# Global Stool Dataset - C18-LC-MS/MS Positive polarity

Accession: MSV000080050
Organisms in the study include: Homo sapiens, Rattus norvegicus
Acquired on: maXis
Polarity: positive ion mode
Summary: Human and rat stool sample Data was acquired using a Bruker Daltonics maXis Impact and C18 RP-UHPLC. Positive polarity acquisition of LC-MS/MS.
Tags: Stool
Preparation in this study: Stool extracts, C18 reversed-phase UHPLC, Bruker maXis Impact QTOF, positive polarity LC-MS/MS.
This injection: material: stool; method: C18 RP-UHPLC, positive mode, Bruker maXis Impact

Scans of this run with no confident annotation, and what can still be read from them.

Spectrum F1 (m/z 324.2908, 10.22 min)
ions = [(91.055, 25, "C7H7+"), (93.070, 11, "C7H9+"), (95.086, 62, "C7H11+"), (97.064, 8, "C6H9O+"), (98.060, 13, "C5H8NO+"), (105.070, 19, "C8H9+"), (107.085, 29, "C8H11+"), (109.101, 45, "C8H13+"), (112.075, 7, "C6H10NO+"), (119.085, 18, "C9H11+"), (121.101, 24, "C9H13+"), (123.116, 21, "C9H15+"), (124.118, 6), (133.100, 24, "C10H13+ (C10H25NO2 lost)"), (135.116, 18, "C10H15+ (C10H23NO2 lost)"), (137.131, 11, "C10H17+ (C10H21NO2 lost)"), (140.108, 8, "C8H14NO+ (C12H24O lost)"), (147.115, 20, "C11H15+ (C9H23NO2 lost)"), (149.134, 8), (151.147, 9, "C11H19+ (C9H19NO2 lost)"), (161.133, 12, "C12H17+ (C8H21NO2 lost)"), (163.147, 9, "C12H19+ (C8H19NO2 lost)"), (175.146, 8), (189.166, 6), (245.225, 9, "C18H29+ (C2H9NO2 lost)"), (263.235, 16, "C18H31O+ (C2H7NO lost)"), (306.279, 100, "C20H36NO+ (H2O lost)"), (307.264, 44, "C20H35O2+ (NH3 lost)")]
Assignment: Likely formula C20H37NO2 ([M+H]+, ion C20H38NO2+). Estimated probability 0.94.

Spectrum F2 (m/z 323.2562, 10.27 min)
ions = [(91.054, 17, "C7H7+"), (93.070, 15, "C7H9+"), (95.086, 81, "C7H11+"), (97.101, 14, "C7H13+"), (107.086, 49, "C8H11+"), (109.102, 61, "C8H13+"), (110.107, 14), (119.085, 21, "C9H11+"), (121.102, 42, "C9H13+"), (123.116, 20, "C9H15+"), (133.101, 30, "C10H13+ (C10H22O3 lost)"), (135.117, 48, "C10H15+ (C10H20O3 lost)"), (136.120, 16), (145.103, 15), (147.117, 39, "C11H15+ (C9H20O3 lost)"), (149.133, 28, "C11H17+ (C9H18O3 lost)"), (161.133, 17, "C12H17+ (C8H18O3 lost)"), (163.145, 40), (165.162, 13, "C12H21+ (C8H14O3 lost)"), (175.145, 42), (177.161, 13), (189.166, 15), (203.180, 15, "C15H23+ (C5H12O3 lost)"), (245.225, 17, "C18H29+ (C2H6O3 lost)"), (263.234, 15, "C18H31O+ (C2H4O2 lost)"), (265.250, 16, "C18H33O+ (C2H2O2 lost)"), (306.279, 100), (307.271, 25)]
Assignment: Tentative composition C20H35O3+. Estimated probability 0.85.

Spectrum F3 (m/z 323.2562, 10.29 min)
ions = [(91.055, 42, "C7H7+"), (95.085, 62, "C7H11+"), (96.088, 24), (97.100, 20, "C7H13+"), (105.071, 21, "C8H9+"), (107.086, 52, "C8H11+"), (109.101, 93, "C8H13+"), (119.085, 60, "C9H11+"), (121.103, 36), (123.114, 46), (133.100, 49, "C10H13+ (C10H22O3 lost)"), (135.116, 45, "C10H15+ (C10H20O3 lost)"), (137.131, 29, "C10H17+ (C10H18O3 lost)"), (139.108, 19), (147.117, 48, "C11H15+ (C9H20O3 lost)"), (149.132, 46, "C11H17+ (C9H18O3 lost)"), (161.130, 40), (163.148, 22, "C12H19+ (C8H16O3 lost)"), (175.147, 31, "C13H19+ (C7H16O3 lost)"), (182.153, 20), (196.168, 19), (203.177, 21, "C15H23+ (C5H12O3 lost)"), (209.188, 19, "C14H25O+ (C6H10O2 lost)"), (247.240, 30, "C18H31+ (C2H4O3 lost)"), (263.234, 21, "C18H31O+ (C2H4O2 lost)"), (265.258, 20), (306.280, 100), (307.265, 34)]
Assignment: Tentative composition C20H35O3+. Estimated probability 0.76.

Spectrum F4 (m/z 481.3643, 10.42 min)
ions = [(107.085, 49, "C8H11+"), (119.084, 37), (121.100, 42, "C9H13+"), (135.116, 37, "C10H15+"), (147.116, 35, "C11H15+"), (149.132, 57, "C11H17+"), (161.132, 64, "C12H17+"), (163.148, 77, "C12H19+"), (165.090, 33, "C10H13O2+"), (173.131, 34, "C13H17+"), (175.148, 72, "C13H19+"), (177.163, 37, "C13H21+"), (187.148, 32, "C14H19+"), (189.163, 43, "C14H21+"), (201.162, 61), (203.179, 85, "C15H23+"), (207.173, 27, "C14H23O+"), (215.178, 73, "C16H23+"), (217.196, 52, "C16H25+"), (219.172, 55), (221.189, 61, "C15H25O+"), (229.194, 100, "C17H25+"), (233.189, 47, "C16H25O+"), (247.204, 50), (257.226, 30, "C19H29+"), (423.362, 91), (441.371, 55), (481.365, 90, "C30H50NaO3+ (precursor)")]
Assignment: Likely formula C30H50O3 ([M+Na]+, ion C30H50NaO3+). Estimated probability 0.86.

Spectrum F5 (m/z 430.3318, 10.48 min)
ions = [(98.063, 10), (107.085, 20, "C8H11+"), (109.103, 20), (120.081, 100, "C8H10N+"), (121.098, 11), (131.049, 10, "C9H7O+"), (147.115, 12, "C11H15+"), (149.100, 10), (161.131, 21, "C12H17+"), (163.149, 12, "C12H19+"), (165.089, 65), (166.088, 56), (173.133, 13, "C13H17+"), (175.147, 12, "C13H19+"), (177.164, 12, "C13H21+"), (178.165, 10), (191.107, 18, "C12H15O2+"), (191.186, 10), (212.152, 10), (234.190, 13), (247.241, 13, "C18H31+ (C9H13NO3 lost)"), (266.249, 11, "C17H32NO+ (C10H12O2 lost)"), (309.259, 15, "C23H33+ (C4H11NO3 lost)"), (355.187, 11), (369.299, 20), (394.163, 10), (428.370, 28), (430.326, 15, "C27H44NO3+ (precursor)")]
Assignment: Tentative composition C27H44NO3+. Estimated probability 0.79.

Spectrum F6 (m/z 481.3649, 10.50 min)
ions = [(95.084, 29), (107.087, 34, "C8H11+"), (109.102, 40, "C8H13+"), (119.085, 34, "C9H11+"), (121.101, 54, "C9H13+"), (133.101, 40, "C10H13+"), (135.117, 48, "C10H15+"), (147.115, 32), (149.133, 31, "C11H17+"), (159.116, 42, "C12H15+"), (161.132, 60, "C12H17+"), (163.147, 55, "C12H19+"), (165.090, 57, "C10H13O2+"), (175.148, 44, "C13H19+"), (177.163, 30, "C13H21+"), (201.164, 40, "C15H21+"), (203.179, 100, "C15H23+"), (215.179, 41, "C16H23+"), (217.193, 42), (219.176, 35), (221.191, 40, "C15H25O+"), (229.195, 57, "C17H25+"), (233.188, 29), (275.237, 33, "C19H31O+"), (423.362, 92, "C30H47O+ (H3NaO2 lost)"), (424.363, 29), (441.373, 55, "C30H49O2+ (HNaO lost)"), (481.365, 99, "C30H50NaO3+ (precursor)")]
Assignment: Likely formula C30H50O3 ([M+Na]+, ion C30H50NaO3+). A better scan would help confirm this. Estimated probability 0.81.

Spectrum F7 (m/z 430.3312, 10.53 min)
ions = [(87.034, 10), (91.055, 8), (95.086, 13, "C7H11+"), (109.099, 12, "C8H13+"), (120.080, 57, "C8H10N+"), (131.082, 9), (133.107, 9), (135.115, 20, "C10H15+"), (137.055, 9), (144.101, 13, "C7H14NO2+"), (151.075, 12, "C9H11O2+"), (161.130, 17, "C12H17+"), (165.089, 100, "C10H13O2+"), (165.138, 9), (166.091, 41), (179.107, 9, "C11H15O2+"), (185.095, 9, "C13H13O+"), (205.125, 14), (220.077, 9), (267.261, 9), (309.289, 9), (311.152, 9), (311.290, 9), (315.165, 9), (329.168, 9), (339.225, 13), (428.373, 26), (428.434, 8)]
Assignment: Tentative composition C27H44NO3+. Estimated probability 0.56.

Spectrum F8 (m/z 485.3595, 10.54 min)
ions = [(107.083, 10), (109.101, 14, "C8H13+"), (121.100, 9, "C9H13+"), (133.099, 9), (135.116, 14, "C10H15+"), (147.115, 18, "C11H15+"), (159.114, 8), (161.132, 14, "C12H17+"), (163.146, 17), (175.148, 11, "C13H19+"), (187.146, 9, "C14H19+"), (189.166, 7), (193.163, 8), (201.162, 10, "C15H21+"), (203.179, 12, "C15H23+"), (204.182, 12), (207.174, 8, "C14H23O+"), (215.180, 27, "C16H23+"), (217.195, 9, "C16H25+"), (221.190, 8, "C15H25O+"), (229.193, 11, "C17H25+"), (233.184, 7), (247.209, 9), (357.229, 7), (423.359, 12, "C30H47O+ (CH2O3 lost)"), (441.374, 9, "C30H49O2+ (CO2 lost)"), (482.372, 7), (485.360, 100, "C31H49O4+ (precursor)")]
Assignment: Tentative composition C31H49O4+. Estimated probability 0.52.

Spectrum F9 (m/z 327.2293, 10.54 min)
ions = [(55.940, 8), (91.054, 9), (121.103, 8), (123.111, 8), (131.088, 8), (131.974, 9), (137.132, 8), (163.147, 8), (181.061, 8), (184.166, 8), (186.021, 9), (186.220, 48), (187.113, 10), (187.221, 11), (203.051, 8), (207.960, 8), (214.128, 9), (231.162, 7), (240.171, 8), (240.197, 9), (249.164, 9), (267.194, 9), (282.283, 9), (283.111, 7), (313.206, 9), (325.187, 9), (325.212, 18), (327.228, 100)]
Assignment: Tentative composition C20H32NaO2+. A better scan would help confirm this.

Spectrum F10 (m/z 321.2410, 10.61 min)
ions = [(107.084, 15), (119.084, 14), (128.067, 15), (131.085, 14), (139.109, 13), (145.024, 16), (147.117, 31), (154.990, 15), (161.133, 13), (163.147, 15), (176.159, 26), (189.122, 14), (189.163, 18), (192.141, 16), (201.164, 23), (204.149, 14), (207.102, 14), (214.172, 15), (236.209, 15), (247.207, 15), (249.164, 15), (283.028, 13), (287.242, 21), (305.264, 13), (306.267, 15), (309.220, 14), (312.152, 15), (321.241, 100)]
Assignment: Tentative composition C20H33O3+. Some main peaks are unassigned, so the spectrum may be mixed.

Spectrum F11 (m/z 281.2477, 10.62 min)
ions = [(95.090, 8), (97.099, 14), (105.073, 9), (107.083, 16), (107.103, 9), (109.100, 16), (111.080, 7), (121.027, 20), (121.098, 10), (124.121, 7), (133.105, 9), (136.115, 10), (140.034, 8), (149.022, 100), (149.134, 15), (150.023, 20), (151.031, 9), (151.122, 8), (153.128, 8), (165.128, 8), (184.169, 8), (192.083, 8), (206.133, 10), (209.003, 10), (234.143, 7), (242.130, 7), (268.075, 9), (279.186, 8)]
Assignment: Tentative composition C18H33O2+. Some main peaks are unassigned, so the spectrum may be mixed.

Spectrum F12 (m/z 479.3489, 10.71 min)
ions = [(95.084, 31), (109.101, 26, "C8H13+"), (119.085, 25, "C9H11+"), (135.116, 63, "C10H15+"), (136.116, 24), (139.111, 32, "C9H15O+"), (145.101, 30, "C11H13+"), (147.116, 31, "C11H15+"), (149.132, 59, "C11H17+"), (159.114, 33), (161.132, 51, "C12H17+"), (165.092, 23, "C10H13O2+"), (173.131, 24, "C13H17+"), (175.146, 29), (195.173, 26, "C13H23O+"), (201.164, 32, "C15H21+"), (215.180, 25, "C16H23+"), (219.172, 42), (227.177, 51), (245.190, 100, "C17H25O+"), (255.212, 29), (271.205, 25), (273.222, 37, "C19H29O+"), (409.349, 25), (421.347, 52, "C30H45O+ (H3NaO2 lost)"), (439.357, 47), (440.357, 37), (479.345, 51, "C30H48NaO3+ (precursor)")]
Assignment: Tentative composition C30H48NaO3+. Another ion of the same compound would help confirm this. Estimated probability 0.87.

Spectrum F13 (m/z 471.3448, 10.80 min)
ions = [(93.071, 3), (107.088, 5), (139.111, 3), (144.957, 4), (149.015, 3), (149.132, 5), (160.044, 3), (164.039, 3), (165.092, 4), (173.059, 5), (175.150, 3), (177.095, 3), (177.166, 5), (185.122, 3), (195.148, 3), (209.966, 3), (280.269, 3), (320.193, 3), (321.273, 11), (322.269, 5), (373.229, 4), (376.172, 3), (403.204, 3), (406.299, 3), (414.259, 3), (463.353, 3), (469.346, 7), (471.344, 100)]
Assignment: Tentative composition C30H47O4+. A better scan would help confirm this.

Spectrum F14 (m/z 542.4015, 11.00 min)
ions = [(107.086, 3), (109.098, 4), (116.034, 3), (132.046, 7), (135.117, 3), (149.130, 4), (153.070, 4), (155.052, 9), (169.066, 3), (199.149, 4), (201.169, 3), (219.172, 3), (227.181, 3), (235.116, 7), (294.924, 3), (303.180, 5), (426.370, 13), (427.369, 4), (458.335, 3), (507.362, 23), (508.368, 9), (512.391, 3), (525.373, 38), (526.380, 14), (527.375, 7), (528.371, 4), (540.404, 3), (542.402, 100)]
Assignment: Mass differences fit NH3 to 525.373, H2O + NH3 to 507.362. Fragments with one fitting formula: 135.117 C10H15+, 107.086 C8H11+.

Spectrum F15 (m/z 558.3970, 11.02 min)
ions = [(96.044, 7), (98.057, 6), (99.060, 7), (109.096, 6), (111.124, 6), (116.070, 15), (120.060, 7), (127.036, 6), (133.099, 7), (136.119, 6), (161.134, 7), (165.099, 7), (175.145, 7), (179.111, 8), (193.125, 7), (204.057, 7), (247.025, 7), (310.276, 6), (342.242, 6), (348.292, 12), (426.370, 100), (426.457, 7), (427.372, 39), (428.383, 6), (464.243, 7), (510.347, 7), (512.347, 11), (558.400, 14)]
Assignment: Fragments with one fitting formula: 116.070 C5H10NO2+.
